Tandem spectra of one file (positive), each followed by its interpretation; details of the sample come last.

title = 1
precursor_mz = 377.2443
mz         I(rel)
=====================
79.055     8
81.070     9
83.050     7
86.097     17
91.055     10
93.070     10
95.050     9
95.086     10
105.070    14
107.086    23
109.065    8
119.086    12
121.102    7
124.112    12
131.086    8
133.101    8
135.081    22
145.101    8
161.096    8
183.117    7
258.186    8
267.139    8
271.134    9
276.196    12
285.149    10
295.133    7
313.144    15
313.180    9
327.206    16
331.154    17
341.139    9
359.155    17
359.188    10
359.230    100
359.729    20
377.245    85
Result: Composition C21H33N2O4+; not identified further. A better scan would help confirm this. Retention 382 s.

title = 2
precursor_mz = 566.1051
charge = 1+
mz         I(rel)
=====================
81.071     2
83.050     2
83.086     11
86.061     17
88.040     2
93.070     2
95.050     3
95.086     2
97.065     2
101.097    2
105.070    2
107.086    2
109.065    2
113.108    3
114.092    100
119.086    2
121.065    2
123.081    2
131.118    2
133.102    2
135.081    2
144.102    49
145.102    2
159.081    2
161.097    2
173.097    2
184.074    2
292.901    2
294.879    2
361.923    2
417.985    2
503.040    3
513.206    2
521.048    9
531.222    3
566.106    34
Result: Fragments with one fitting formula: 144.102 C7H14NO2+, 114.092 C6H12NO+, 86.061 C4H8NO+, 83.086 C6H11+. Formula: undetermined. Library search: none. Retention 383 s.

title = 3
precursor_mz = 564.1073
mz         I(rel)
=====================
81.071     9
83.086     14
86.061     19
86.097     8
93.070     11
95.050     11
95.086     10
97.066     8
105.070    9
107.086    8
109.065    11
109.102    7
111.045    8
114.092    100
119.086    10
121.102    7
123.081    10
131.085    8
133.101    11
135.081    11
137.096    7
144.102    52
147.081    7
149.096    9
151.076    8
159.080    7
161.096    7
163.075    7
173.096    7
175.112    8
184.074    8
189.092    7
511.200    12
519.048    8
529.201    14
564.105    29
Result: Fragments with one fitting formula: 149.096 C10H13O+, 144.102 C7H14NO2+, 135.081 C9H11O+, 123.081 C8H11O+, 121.102 C9H13+, 119.086 C9H11+, 114.092 C6H12NO+, 111.045 C6H7O2+, 109.102 C8H13+, 109.065 C7H9O+, 107.086 C8H11+, 105.070 C8H9+, 97.066 C6H9O+, 95.086 C7H11+, 95.050 C6H7O+, 93.070 C7H9+, 86.061 C4H8NO+, 83.086 C6H11+, 81.071 C6H9+. Formula: undetermined. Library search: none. Retention 384 s.

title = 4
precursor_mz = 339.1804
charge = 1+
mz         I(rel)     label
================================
85.029     25         C4H5O2+
93.070     23         C7H9+
95.086     16         C7H11+
105.070    18         C8H9+
107.086    31         C8H11+
111.081    23         C7H11O+
119.086    19         C9H11+
121.065    20         C8H9O+
121.101    15         C9H13+
123.081    18         C8H11O+
133.101    18
135.081    24         C9H11O+
139.076    23         C8H11O2+
145.101    16
147.081    16         C10H11O+
149.096    19         C10H13O+
151.076    17         C9H11O2+
153.091    31         C9H13O2+
161.060    34         C10H9O2+
163.076    26         C10H11O2+
167.070    17         C9H11O3+
173.096    15         C12H13O+
175.112    17         C12H15O+
177.091    27         C11H13O2+
181.086    25         C10H13O3+
189.091    21         C12H13O2+
191.107    17         C12H15O2+
243.138    24         C16H19O2+ (loss of C2H8O4)
257.154    35         C17H21O2+ (loss of CH6O4)
261.149    29         C16H21O3+ (loss of C2H6O3)
267.138    17         C18H19O2+ (loss of H8O4)
275.164    43         C17H23O3+ (loss of CH2O2 + H2O)
285.149    44         C18H21O3+ (loss of 3 H2O)
303.159    100
321.168    61
339.177    21
Result: Likely formula C18H26O6 ([M+H]+, ion C18H27O6+). Confidence 0.85. Retention 384 s.

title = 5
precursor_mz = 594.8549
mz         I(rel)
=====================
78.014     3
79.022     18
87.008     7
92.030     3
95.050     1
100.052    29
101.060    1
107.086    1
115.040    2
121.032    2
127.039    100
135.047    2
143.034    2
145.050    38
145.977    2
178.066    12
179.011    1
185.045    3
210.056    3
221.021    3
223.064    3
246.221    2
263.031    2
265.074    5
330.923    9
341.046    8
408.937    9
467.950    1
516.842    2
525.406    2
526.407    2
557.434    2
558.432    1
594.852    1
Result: Fragments with one fitting formula: 127.039 C6H7O3+, 87.008 C3H3O3+. Formula: undetermined. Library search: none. Retention 385 s.

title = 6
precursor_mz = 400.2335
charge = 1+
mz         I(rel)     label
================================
83.050     3
101.060    3
121.101    2
123.081    2
125.060    15         C7H9O2+
129.055    4
133.101    3
145.101    3
149.060    2
157.101    8          C12H13+
163.112    23         C11H15O+
173.133    6          C13H17+
175.112    2
181.090    2
181.122    100        C11H17O2+
183.117    2
185.096    2
191.070    2
203.107    5          C13H15O2+
209.081    3
223.148    4
265.159    4          C19H21O+
269.154    6          C18H21O2+
273.112    2
283.169    12
287.164    3
293.154    4
301.180    6
311.164    10
319.154    2
329.175    12
337.164    2
347.148    2
347.185    9          C20H27O5+ (loss of 2 H2O + NH3)
365.159    3
365.197    2
Result: Likely formula C20H30O7 ([M+NH4]+, ion C20H34NO7+). A better scan would help confirm this. Confidence 0.84. Retention 386 s.

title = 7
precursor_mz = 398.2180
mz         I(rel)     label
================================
91.055     10         C7H7+
93.071     10         C7H9+
95.050     8          C6H7O+
105.070    10         C8H9+
107.086    23         C8H11+
124.112    93
133.101    8
135.081    100        C9H11O+
145.101    7
148.112    9
150.128    43         C10H16N+
162.128    8          C11H16N+
163.136    14         C11H17N+•
176.144    23         C12H18N+
179.107    10         C11H15O2+
216.175    9          C15H22N+
230.191    11         C16H24N+
245.117    9
258.185    48         C17H24NO+
259.133    9
261.112    7
271.169    7
276.196    81         C17H26NO2+
277.200    9
287.128    25         C17H19O4+
299.164    11
303.159    8
317.175    26
321.169    11
327.159    8          C20H23O4+ (loss of H9NO3)
335.148    8
345.170    37         C20H25O5+ (loss of 2 H2O + NH3)
363.142    13
363.180    40
381.153    9
381.191    11         C20H29O7+ (loss of NH3)
Result: Best ion formula, uncertain: C20H32NO7+. Confidence 0.82. Retention 390 s.

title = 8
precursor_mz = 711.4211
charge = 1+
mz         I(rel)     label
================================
81.071     7          C6H9+
82.066     5          C5H8N+
91.055     9          C7H7+
93.070     7          C7H9+
95.050     6          C6H7O+
97.065     8          C6H9O+
105.070    6          C8H9+
107.086    18         C8H11+
109.065    6          C7H9O+
109.102    10         C8H13+
112.076    6          C6H10NO+
117.070    4          C9H9+
119.086    5          C9H11+
121.065    6          C8H9O+
121.101    4          C9H13+
131.086    4          C10H11+
133.101    4
135.081    67         C9H11O+
145.101    5
147.117    3
149.096    6          C10H13O+
157.101    4          C12H13+
159.117    4          C12H15+
183.117    5          C14H15+
209.133    3
221.134    4          C17H17+
223.148    4          C17H19+
235.149    3
598.356    4          C38H48NO5+
639.380    5          C40H51N2O5+ (loss of H8O4)
657.391    15         C40H53N2O6+ (loss of 3 H2O)
658.372    4
675.401    69         C40H55N2O7+ (loss of 2 H2O)
676.385    7          C40H54NO8+ (loss of H2O + NH3)
693.411    89         C40H57N2O8+ (loss of H2O)
711.422    100        C40H59N2O9+ (precursor)
Result: Best ion formula, uncertain: C40H59N2O9+. Confidence 0.58. Retention 394 s.

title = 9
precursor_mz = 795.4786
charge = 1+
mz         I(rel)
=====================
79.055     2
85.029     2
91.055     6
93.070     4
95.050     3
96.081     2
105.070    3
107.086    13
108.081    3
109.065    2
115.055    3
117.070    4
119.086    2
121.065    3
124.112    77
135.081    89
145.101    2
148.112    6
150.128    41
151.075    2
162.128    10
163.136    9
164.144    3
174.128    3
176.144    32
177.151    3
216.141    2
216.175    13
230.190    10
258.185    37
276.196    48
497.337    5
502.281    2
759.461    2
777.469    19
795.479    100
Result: Fragments with one fitting formula: 150.128 C10H16N+, 148.112 C10H14N+, 135.081 C9H11O+, 124.112 C8H14N+, 107.086 C8H11+, 91.055 C7H7+. Formula: undetermined. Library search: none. Retention 394 s.

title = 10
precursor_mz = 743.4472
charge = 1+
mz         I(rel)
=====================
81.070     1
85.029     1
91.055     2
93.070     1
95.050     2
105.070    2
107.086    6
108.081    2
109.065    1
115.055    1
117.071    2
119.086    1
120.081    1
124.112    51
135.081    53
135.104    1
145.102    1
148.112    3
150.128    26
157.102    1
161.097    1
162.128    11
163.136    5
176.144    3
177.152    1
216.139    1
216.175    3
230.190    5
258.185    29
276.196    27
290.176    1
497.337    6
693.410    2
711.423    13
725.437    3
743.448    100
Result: Precursor loses CH4O to 711.423. Fragments with one fitting formula: 162.128 C11H16N+, 150.128 C10H16N+, 148.112 C10H14N+, 135.081 C9H11O+, 124.112 C8H14N+, 107.086 C8H11+. Ranked ion formulas (unconfirmed): C41H63N2O10+ 0.45. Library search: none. Retention 394 s.

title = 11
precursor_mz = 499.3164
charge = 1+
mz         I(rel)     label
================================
79.055     30         C6H7+
81.071     18         C6H9+
91.055     15         C7H7+
93.070     33         C7H9+
95.050     9          C6H7O+
95.086     28         C7H11+
105.070    23         C8H9+
107.086    39         C8H11+
108.081    99         C7H10N+
109.065    10         C7H9O+
109.102    11         C8H13+
110.097    9          C7H12N+
119.086    21         C9H11+
121.102    10         C9H13+
124.112    33         C8H14N+
131.086    19         C10H11+
133.101    17
134.060    11         C8H8NO+
135.117    9          C10H15+
143.086    15         C11H11+
145.101    22
147.117    11         C11H15+
150.092    21         C9H12NO+
157.101    14         C12H13+
159.117    18         C12H15+
171.117    13         C13H15+
173.133    12         C13H17+
176.071    53         C10H10NO2+
178.086    16         C10H12NO2+
183.117    9          C14H15+
194.081    100        C10H12NO3+
196.097    20         C10H14NO3+
212.092    11         C10H14NO4+
464.281    12         C29H38NO4+ (loss of H2O + NH3)
482.293    9          C29H40NO5+ (loss of NH3)
499.321    21         C29H43N2O5+ (precursor)
Result: Best ion formula, uncertain: C29H43N2O5+. Confidence 0.82. Retention 394 s.

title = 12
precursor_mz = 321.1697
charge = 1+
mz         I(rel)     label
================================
83.050     12         C5H7O+
93.070     12         C7H9+
107.086    16         C8H11+
109.065    12         C7H9O+
111.044    13         C6H7O2+
119.086    12         C9H11+
121.065    13         C8H9O+
133.101    15
145.101    17
157.101    16         C12H13+
159.117    11         C12H15+
161.096    12         C11H13O+
171.117    19         C13H15+
173.096    12         C12H13O+
173.133    14         C13H17+
175.112    11         C12H15O+
187.112    14         C13H15O+
197.133    13         C15H17+
201.128    12         C14H17O+
215.108    11         C14H15O2+
215.143    18         C15H19O+
229.122    14         C15H17O2+ (loss of C3H8O3)
229.159    12         C16H21O+ (loss of C2H4O4)
243.138    17         C16H19O2+ (loss of C2H6O3)
257.118    12         C16H17O3+ (loss of C2H8O2)
257.154    31         C17H21O2+ (loss of CH2O2 + H2O)
261.148    15
275.129    13         C16H19O4+ (loss of C2H6O)
275.165    29         C17H23O3+ (loss of CH2O2)
285.149    24         C18H21O3+ (loss of 2 H2O)
294.196    14
303.124    15
303.160    49         C18H23O4+ (loss of H2O)
303.201    100
303.703    22
321.168    39         C18H25O5+ (precursor)
Result: Likely formula C18H24O5 ([M+H]+, ion C18H25O5+). Confidence 0.84. Retention 396 s.

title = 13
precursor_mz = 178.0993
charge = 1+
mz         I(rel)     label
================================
79.055     4          C6H7+ (loss of C2H10ClNO)
81.071     5          C6H9+ (loss of C2H8ClNO)
83.050     3
83.086     47         C6H11+ (loss of C2H6ClNO)
84.081     2
86.061     10         C4H8NO+ (loss of C4H9Cl)
88.076     2
91.055     1
97.102     67         C7H13+ (loss of CH4ClNO)
98.097     1
100.076    8          C5H10NO+ (loss of C3H7Cl)
100.113    11         C6H14N+ (loss of C2H3ClO)
107.086    10
119.086    1
124.112    2
125.096    33
142.123    9          C8H16NO+ (loss of HCl)
143.106    1
178.099    100        C8H17ClNO+ (precursor)
Result: [M+H]+ of C8H16ClNO; best candidate, uncertain: 8-chlorooctanamide, NC(=O)CCCCCCCCl. Class: Fatty Acyls. Confidence 0.64. Retention 396 s.
Chance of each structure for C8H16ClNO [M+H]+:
- 8-chlorooctanamide, NC(=O)CCCCCCCCl 64%
- something else 36%

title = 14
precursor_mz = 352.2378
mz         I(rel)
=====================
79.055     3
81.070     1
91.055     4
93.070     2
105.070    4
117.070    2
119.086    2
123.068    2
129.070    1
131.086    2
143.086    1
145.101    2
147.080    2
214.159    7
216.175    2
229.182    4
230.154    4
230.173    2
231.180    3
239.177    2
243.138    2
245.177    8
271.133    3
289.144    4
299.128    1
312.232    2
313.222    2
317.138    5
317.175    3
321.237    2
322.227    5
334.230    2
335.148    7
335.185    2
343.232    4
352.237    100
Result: Reads as calcium adduct ion (CaC15H38NO5+). Confidence 0.50. Retention 397 s.

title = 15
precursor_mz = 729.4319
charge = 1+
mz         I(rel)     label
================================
81.071     3          C6H9+
83.050     2
85.029     2
91.055     4          C7H7+
93.071     3          C7H9+
95.050     5          C6H7O+
105.071    4          C8H9+
107.086    10         C8H11+
108.081    2
109.065    3          C7H9O+
110.097    3          C7H12N+
117.070    2
119.086    2
121.065    2
124.112    56         C8H14N+
133.102    2
135.081    62         C9H11O+
145.102    3
148.112    3          C10H14N+
150.128    28         C10H16N+
161.096    2
162.128    5          C11H16N+
163.136    6
172.097    2
173.096    2
176.144    13         C12H18N+
177.152    2
216.175    6          C15H22N+
230.191    6          C16H24N+
258.185    32         C17H24NO+
276.196    36         C17H26NO2+
497.338    6          C30H45N2O4+
675.401    2
693.411    14         C40H57N2O8+ (loss of 2 H2O)
711.423    29         C40H59N2O9+ (loss of H2O)
729.434    100        C40H61N2O10+ (precursor)
Result: Best ion formula, uncertain: C40H61N2O10+. Confidence 0.56. Retention 397 s.

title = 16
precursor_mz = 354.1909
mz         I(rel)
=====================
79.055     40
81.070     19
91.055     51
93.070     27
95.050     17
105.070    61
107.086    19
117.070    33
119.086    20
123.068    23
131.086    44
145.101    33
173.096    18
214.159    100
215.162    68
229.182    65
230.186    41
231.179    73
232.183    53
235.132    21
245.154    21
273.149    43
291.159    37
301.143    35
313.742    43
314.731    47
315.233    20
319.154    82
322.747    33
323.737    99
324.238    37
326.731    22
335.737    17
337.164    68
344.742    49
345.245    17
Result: Best ion formula, uncertain: C18H28NO6+. Retention 397 s.

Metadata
Source given for the study: environmental samples
MS platform: Q Exactive
Preparation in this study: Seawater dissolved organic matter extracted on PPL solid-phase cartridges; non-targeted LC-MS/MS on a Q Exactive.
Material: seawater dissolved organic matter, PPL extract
Extract: PPL solid-phase extraction
Setting: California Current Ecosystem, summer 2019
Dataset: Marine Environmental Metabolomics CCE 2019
